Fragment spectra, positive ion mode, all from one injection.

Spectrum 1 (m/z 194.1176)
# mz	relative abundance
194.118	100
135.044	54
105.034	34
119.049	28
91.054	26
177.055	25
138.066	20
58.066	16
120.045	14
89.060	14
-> Ion formula probably C11H16NO2+. Observed at 5.6 min.
Peaks: 194.118 = precursor | 135.044 = C8H7O2+ (loss of C3H9N) | 120.045 = C7H6NO+ (loss of C4H10O) | 119.049 = C8H7O+ (loss of C3H9NO) | 105.034 = C7H5O+ (loss of C4H11NO) | 91.054 = C7H7+ | 58.066 = C3H8N+

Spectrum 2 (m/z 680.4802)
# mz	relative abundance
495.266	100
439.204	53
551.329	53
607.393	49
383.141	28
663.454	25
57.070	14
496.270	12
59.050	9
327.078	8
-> [M+NH4]+ of C42H63O4P, probably Tris(2,4-di-tert-butylphenyl)phosphate, CC(C)(C)c1ccc(OP(=O)(Oc2ccc(C(C)(C)C)cc2C(C)(C)C)Oc2ccc(C(C)(C)C)cc2C(C)(C)C)c(C(C)(C)C)c1. Observed at 5.9 min.
Peaks: 663.454 = C42H64O4P+ (loss of NH3) | 607.393 = C38H56O4P+ (loss of C4H11N) | 551.329 = C34H48O4P+ | 495.266 = C30H40O4P+ | 439.204 = C26H32O4P+ | 383.141 = C22H24O4P+ | 327.078 = C18H16O4P+ | 59.050 = C3H7O+ | 57.070 = C4H9+ (piece *C(C)(C)C)
Possible structures for C42H63O4P [M+NH4]+ (probability): Tris(2,4-di-tert-butylphenyl)phosphate, CC(C)(C)c1ccc(OP(=O)(Oc2ccc(C(C)(C)C)cc2C(C)(C)C)Oc2ccc(C(C)(C)C)cc2C(C)(C)C)c(C(C)(C)C)c1, p=0.86 | other, p=0.14

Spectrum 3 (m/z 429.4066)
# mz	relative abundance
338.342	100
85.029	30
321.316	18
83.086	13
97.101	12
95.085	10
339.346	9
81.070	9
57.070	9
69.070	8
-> Ion formula probably C25H53N2O3+. This scan alone may not settle the call. Observed at 5.8 min.
Peaks: 338.342 = C22H44NO+ (loss of C3H9NO2) | 321.316 = C22H41O+ | 97.101 = C7H13+ | 95.085 = C7H11+ | 85.029 = C4H5O2+ | 83.086 = C6H11+ | 81.070 = C6H9+ | 69.070 = C5H9+ | 57.070 = C4H9+

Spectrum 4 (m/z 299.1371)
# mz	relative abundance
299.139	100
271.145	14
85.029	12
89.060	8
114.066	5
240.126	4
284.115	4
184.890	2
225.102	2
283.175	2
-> Ion formula probably C17H19N2O3+. Observed at 6.0 min.
Peaks: 299.139 = precursor | 284.115 = C16H16N2O3+• | 271.145 = C16H19N2O2+ (loss of CO) | 240.126 = C15H16N2O+• | 225.102 = C14H13N2O+ (loss of C3H6O2) | 85.029 = C4H5O2+

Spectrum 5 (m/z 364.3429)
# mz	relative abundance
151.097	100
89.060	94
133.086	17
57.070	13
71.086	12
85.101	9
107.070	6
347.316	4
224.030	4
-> Tentatively 2-[2-(2-tetradecoxyethoxy)ethoxy]ethanol, CCCCCCCCCCCCCCOCCOCCOCCO or a related isomer (C20H42O4, [M+NH4]+). Class: Organooxygen compounds. Observed at 5.7 min.
Peaks: 347.316 = C20H43O4+ (loss of NH3) | 151.097 = C6H15O4+ | 107.070 = C4H11O3+ | 85.101 = C6H13+ | 71.086 = C5H11+ | 57.070 = C4H9+
Possible structures for C20H42O4 [M+NH4]+ (probability): 2-[2-(2-tetradecoxyethoxy)ethoxy]ethanol, CCCCCCCCCCCCCCOCCOCCOCCO, p=0.60 | other, p=0.40

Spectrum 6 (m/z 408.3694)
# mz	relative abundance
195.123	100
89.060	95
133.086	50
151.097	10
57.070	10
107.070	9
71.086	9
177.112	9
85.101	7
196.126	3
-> Tentatively 2-[2-[2-(2-tetradecoxyethoxy)ethoxy]ethoxy]ethanol, CCCCCCCCCCCCCCOCCOCCOCCOCCO or a related isomer (C22H46O5, [M+NH4]+). Observed at 5.7 min.
Peaks: 195.123 = C8H19O5+ | 151.097 = C6H15O4+ | 107.070 = C4H11O3+ | 85.101 = C6H13+ | 71.086 = C5H11+ | 57.070 = C4H9+
Possible structures for C22H46O5 [M+NH4]+ (probability): 2-[2-[2-(2-tetradecoxyethoxy)ethoxy]ethoxy]ethanol, CCCCCCCCCCCCCCOCCOCCOCCOCCO, p=0.64 | other, p=0.36

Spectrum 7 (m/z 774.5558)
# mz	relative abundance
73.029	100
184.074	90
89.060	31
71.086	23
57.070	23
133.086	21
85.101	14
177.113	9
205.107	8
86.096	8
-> Low-mass fragments fit 133.086 C6H13O3+, 89.060 C4H9O2+, 86.096 C5H12N+, 85.101 C6H13+, 73.029 C3H5O2+, 71.086 C5H11+, 57.070 C4H9+. Observed at 5.6 min.

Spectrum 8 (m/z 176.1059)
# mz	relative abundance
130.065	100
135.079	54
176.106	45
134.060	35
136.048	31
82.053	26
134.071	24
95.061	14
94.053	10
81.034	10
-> Mass differences fit C3H6 to 134.060. Low-mass fragments fit 134.071 C7H8N3+, 130.065 C9H8N+, 81.034 C5H5O+. Observed at 6.0 min.

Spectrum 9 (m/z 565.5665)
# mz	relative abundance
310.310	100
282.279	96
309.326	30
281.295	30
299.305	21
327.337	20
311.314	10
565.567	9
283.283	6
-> Likely N-[2-(hexadecanoylamino)ethyl]octadecanamide, CCCCCCCCCCCCCCCCCC(=O)NCCNC(=O)CCCCCCCCCCCCCCC or a close isomer (C36H72N2O2, [M+H]+). Observed at 5.7 min.
Peaks: 565.567 = precursor | 327.337 = C20H43N2O+ | 310.310 = C20H40NO+ | 309.326 = C20H41N2+ | 299.305 = C18H39N2O+ | 282.279 = C18H36NO+ | 281.295 = C18H37N2+
Possible structures for C36H72N2O2 [M+H]+ (probability): N-[2-(hexadecanoylamino)ethyl]octadecanamide, CCCCCCCCCCCCCCCCCC(=O)NCCNC(=O)CCCCCCCCCCCCCCC, p=0.73 | other, p=0.27

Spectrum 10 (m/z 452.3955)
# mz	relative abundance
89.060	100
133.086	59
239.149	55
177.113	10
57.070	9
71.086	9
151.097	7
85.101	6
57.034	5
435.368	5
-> Likely CCCCCCCCCCCCCCOCCOCCOCCOCCOCCO or a close isomer (C24H50O6, [M+NH4]+). Observed at 5.7 min.
Peaks: 435.368 = C24H51O6+ (loss of NH3) | 239.149 = C10H23O6+ | 151.097 = C6H15O4+ | 85.101 = C6H13+ | 71.086 = C5H11+ | 57.070 = C4H9+ | 57.034 = C3H5O+
Possible structures for C24H50O6 [M+NH4]+ (probability): CCCCCCCCCCCCCCOCCOCCOCCOCCOCCO, p=0.75 | other, p=0.25

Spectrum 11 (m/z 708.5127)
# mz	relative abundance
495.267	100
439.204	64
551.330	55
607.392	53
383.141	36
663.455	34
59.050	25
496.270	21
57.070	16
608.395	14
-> Mass differences fit C2H7N to 663.455. Low-mass fragments fit 59.050 C3H7O+, 57.070 C4H9+. Observed at 6.0 min.

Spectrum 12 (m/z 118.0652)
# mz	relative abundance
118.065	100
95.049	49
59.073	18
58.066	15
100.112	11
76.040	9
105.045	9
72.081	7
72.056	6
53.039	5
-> Ion formula C8H8N+; adduct and structure open. Observed at 5.7 min.

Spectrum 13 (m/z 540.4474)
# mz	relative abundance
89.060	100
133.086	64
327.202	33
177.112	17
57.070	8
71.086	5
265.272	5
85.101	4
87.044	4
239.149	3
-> Tentatively CCCCCCCCCCCCCCOCCOCCOCCOCCOCCOCCOCCO or a related isomer (C28H58O8, [M+NH4]+). Observed at 5.7 min.
Peaks: 327.202 = C14H31O8+ | 85.101 = C6H13+ | 71.086 = C5H11+ | 57.070 = C4H9+
Possible structures for C28H58O8 [M+NH4]+ (probability): CCCCCCCCCCCCCCOCCOCCOCCOCCOCCOCCOCCO, p=0.60 | other, p=0.40

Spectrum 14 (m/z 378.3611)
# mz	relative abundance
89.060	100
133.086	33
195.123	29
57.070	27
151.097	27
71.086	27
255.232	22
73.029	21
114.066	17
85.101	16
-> Low-mass fragments fit 133.086 C6H13O3+, 114.066 C4H8N3O+, 89.060 C4H9O2+, 85.101 C6H13+, 73.029 C3H5O2+, 71.086 C5H11+, 57.070 C4H9+. Observed at 5.6 min.

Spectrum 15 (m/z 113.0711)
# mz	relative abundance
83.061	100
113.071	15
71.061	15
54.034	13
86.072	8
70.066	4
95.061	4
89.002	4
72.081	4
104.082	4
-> C5H9N2O+; most likely C5H8N2O as [M+H]+. No structure assigned. Observed at 5.9 min.
Peaks: 113.071 = precursor | 95.061 = C5H7N2+ (loss of H2O) | 83.061 = C4H7N2+ (loss of CH2O) | 71.061 = C3H7N2+ (loss of C2H2O) | 70.066 = C4H8N+ (loss of HNCO) | 54.034 = C3H4N+ (loss of C2H5NO)

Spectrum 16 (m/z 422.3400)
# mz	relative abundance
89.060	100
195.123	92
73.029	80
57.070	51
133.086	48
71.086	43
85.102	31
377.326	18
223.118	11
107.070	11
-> Low-mass fragments fit 133.086 C6H13O3+, 107.070 C4H11O3+, 89.060 C4H9O2+, 85.102 C6H13+, 73.029 C3H5O2+, 71.086 C5H11+, 57.070 C4H9+. Observed at 5.9 min.

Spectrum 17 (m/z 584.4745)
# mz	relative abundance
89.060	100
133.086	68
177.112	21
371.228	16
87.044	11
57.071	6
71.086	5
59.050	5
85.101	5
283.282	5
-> Tentatively CCCCCCCCCCCCCCOCCOCCOCCOCCOCCOCCOCCOCCO or a related isomer (C30H62O9, [M+NH4]+). Observed at 5.7 min.
Peaks: 371.228 = C16H35O9+ | 177.112 = C8H17O4+ | 133.086 = C6H13O3+ | 89.060 = C4H9O2+ | 87.044 = C4H7O2+ | 85.101 = C6H13+ | 71.086 = C5H11+ | 59.050 = C3H7O+ | 57.071 = C4H9+
Possible structures for C30H62O9 [M+NH4]+ (probability): CCCCCCCCCCCCCCOCCOCCOCCOCCOCCOCCOCCOCCO, p=0.59 | other, p=0.41

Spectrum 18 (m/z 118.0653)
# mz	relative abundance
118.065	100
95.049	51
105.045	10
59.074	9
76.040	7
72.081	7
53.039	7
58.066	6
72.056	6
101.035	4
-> Ion formula C8H8N+; adduct and structure open. Observed at 6.1 min.

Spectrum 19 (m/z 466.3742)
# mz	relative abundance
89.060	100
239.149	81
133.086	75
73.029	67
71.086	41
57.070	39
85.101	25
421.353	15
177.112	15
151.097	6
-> C24H52NO7+; most likely C24H48O7 as [M+NH4]+. No structure assigned. Observed at 5.7 min.
Peaks: 421.353 = C23H49O6+ (loss of CH3NO) | 239.149 = C10H23O6+ | 151.097 = C6H15O4+ | 85.101 = C6H13+ | 73.029 = C3H5O2+ | 71.086 = C5H11+ | 57.070 = C4H9+
Possible structures for C24H48O7 [M+NH4]+ (probability): CCCCCCCCCCCCCC(=O)OCCOCCOCCOCCOCCO, p=0.07 | CCCCCCCCCCCCCOCCOCCOCCOCCOCCOC=O (in silico), p=0.07 | CCCCCCCCCCCCOCCOCCOCCOCCOCCOC(C)=O, p=0.04 | other, p=0.82

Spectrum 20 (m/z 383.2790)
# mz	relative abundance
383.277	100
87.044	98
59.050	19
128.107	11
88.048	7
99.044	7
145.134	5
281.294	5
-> Low-mass fragments fit 145.134 C7H17N2O+, 99.044 C5H7O2+, 87.044 C4H7O2+, 59.050 C3H7O+. Observed at 5.7 min.

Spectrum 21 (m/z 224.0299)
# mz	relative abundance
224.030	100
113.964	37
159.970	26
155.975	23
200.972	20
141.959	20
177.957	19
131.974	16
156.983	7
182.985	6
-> Likely inorganic or metal-containing ion. Observed at 5.9 min.

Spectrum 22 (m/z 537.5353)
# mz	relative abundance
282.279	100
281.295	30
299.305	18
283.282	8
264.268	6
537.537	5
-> Tentatively N-[2-(hexadecanoylamino)ethyl]hexadecanamide, CCCCCCCCCCCCCCCC(=O)NCCNC(=O)CCCCCCCCCCCCCCC or a related isomer (C34H68N2O2, [M+H]+). Class: Fatty Acyls. Observed at 5.7 min.
Peaks: 537.537 = precursor | 299.305 = C18H39N2O+ | 282.279 = C18H36NO+ | 281.295 = C18H37N2+ | 264.268 = C18H34N+
Possible structures for C34H68N2O2 [M+H]+ (probability): N-[2-(hexadecanoylamino)ethyl]hexadecanamide, CCCCCCCCCCCCCCCC(=O)NCCNC(=O)CCCCCCCCCCCCCCC, p=0.68 | other, p=0.32

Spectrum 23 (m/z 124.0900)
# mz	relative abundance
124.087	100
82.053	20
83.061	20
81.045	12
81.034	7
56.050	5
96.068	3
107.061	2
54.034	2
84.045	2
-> Low-mass fragments fit 81.034 C5H5O+. Observed at 5.9 min.

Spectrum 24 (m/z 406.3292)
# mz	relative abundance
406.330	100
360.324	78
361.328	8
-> Ion formula probably C23H45NNaO3+. Observed at 5.8 min.
Peaks: 406.330 = precursor | 360.324 = C22H43NNaO+ (loss of CH2O2)
Possible structures for C23H45NO3 [M+Na]+ (probability): 11-(dodecanoylamino)undecanoic acid, CCCCCCCCCCCC(=O)NCCCCCCCCCCC(=O)O, p=0.09 | Serinolamide A, CCCCCCCCCCCCCC=CCCC(=O)N(C)C(CO)COC, p=0.04 | other, p=0.87

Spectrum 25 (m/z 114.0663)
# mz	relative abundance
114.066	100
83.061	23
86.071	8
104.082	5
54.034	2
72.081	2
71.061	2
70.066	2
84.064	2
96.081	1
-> C4H8N3O+; most likely C4H7N3O as [M+H]+. No structure assigned. Observed at 5.8 min.

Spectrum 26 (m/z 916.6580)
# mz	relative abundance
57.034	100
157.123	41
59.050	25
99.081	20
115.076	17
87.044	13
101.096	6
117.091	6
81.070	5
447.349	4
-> Tentatively CCCCCCCCC=CCCCCCCCC(=O)OCCOCCOCCOCCOCCOCCOCCOCCOCCOCCOCCOCCOCCOCCO or a related isomer (C46H90O16, [M+NH4]+). This scan alone may not settle the call. Observed at 5.8 min.
Peaks: 157.123 = C9H17O2+ | 117.091 = C6H13O2+ | 115.076 = C6H11O2+ | 101.096 = C6H13O+ | 99.081 = C6H11O+ | 87.044 = C4H7O2+ | 81.070 = C6H9+ | 59.050 = C3H7O+ | 57.034 = C3H5O+
Possible structures for C46H90O16 [M+NH4]+ (probability): CCCCCCCCC=CCCCCCCCC(=O)OCCOCCOCCOCCOCCOCCOCCOCCOCCOCCOCCOCCOCCOCCO, p=0.68 | other, p=0.32

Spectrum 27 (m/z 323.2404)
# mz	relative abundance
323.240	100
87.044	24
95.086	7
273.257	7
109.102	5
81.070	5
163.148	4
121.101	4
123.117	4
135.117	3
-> Low-mass fragments fit 163.148 C12H19+, 135.117 C10H15+, 123.117 C9H15+, 121.101 C9H13+, 109.102 C8H13+, 95.086 C7H11+, 87.044 C4H7O2+, 81.070 C6H9+. Observed at 5.6 min.

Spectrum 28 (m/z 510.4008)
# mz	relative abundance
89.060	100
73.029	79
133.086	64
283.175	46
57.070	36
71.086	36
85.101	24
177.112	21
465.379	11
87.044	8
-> C26H56NO8+; most likely C26H52O8 as [M+NH4]+. No structure assigned. Observed at 5.7 min.
Peaks: 465.379 = C25H53O7+ (loss of CH3NO) | 283.175 = C12H27O7+ | 177.112 = C8H17O4+ | 133.086 = C6H13O3+ | 89.060 = C4H9O2+ | 87.044 = C4H7O2+ | 85.101 = C6H13+ | 73.029 = C3H5O2+ | 71.086 = C5H11+ | 57.070 = C4H9+
Possible structures for C26H52O8 [M+NH4]+ (probability): CCCCCCCCCCCCCC(=O)OCCOCCOCCOCCOCCOCCO, p=0.30 | other, p=0.70

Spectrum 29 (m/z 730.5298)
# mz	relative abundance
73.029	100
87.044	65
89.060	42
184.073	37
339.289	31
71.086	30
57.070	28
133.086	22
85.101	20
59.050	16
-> Ranked ion formulas (unconfirmed): C40H76NO8S+ 0.82. The first would be C40H75NO8S as [M+H]+. If C40H76NO8S+: fragment formulas: 339.289 C21H39O3+, 87.044 C4H7O2+, 85.101 C6H13+, 73.029 C3H5O2+, 71.086 C5H11+, 59.050 C3H7O+, 57.070 C4H9+. Observed at 5.6 min.

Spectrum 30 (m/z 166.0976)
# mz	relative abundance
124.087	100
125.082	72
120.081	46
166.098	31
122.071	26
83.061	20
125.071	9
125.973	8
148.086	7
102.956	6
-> C8H12N3O+; most likely C8H11N3O as [M+H]+. No structure assigned. Observed at 6.0 min.
Peaks: 166.098 = precursor | 148.086 = C8H10N3+ (loss of H2O) | 125.071 = C6H9N2O+ (loss of C2H3N) | 124.087 = C6H10N3+ (loss of C2H2O) | 122.071 = C6H8N3+ (loss of C2H4O) | 83.061 = C4H7N2+ (loss of C4H5NO)
Possible structures for C8H11N3O [M+H]+ (probability): N-(2,5-dimethylpyrimidin-4-yl)acetamide, CC(=O)Nc1nc(C)ncc1C (in silico), p=0.09 | CC(=O)Nc1cnc(C)nc1C (in silico), p=0.04 | CC(=O)Nc1nc(C)cnc1C (in silico), p=0.04 | other, p=0.83

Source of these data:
Sample origin: Homo sapiens
Acquired on: Q Exactive
Run details: material: urine; clinical group: healthy; extract: methanol; method: C18 positive ESI, Q Exactive
Dataset: Amerindians UrbanizationGradient
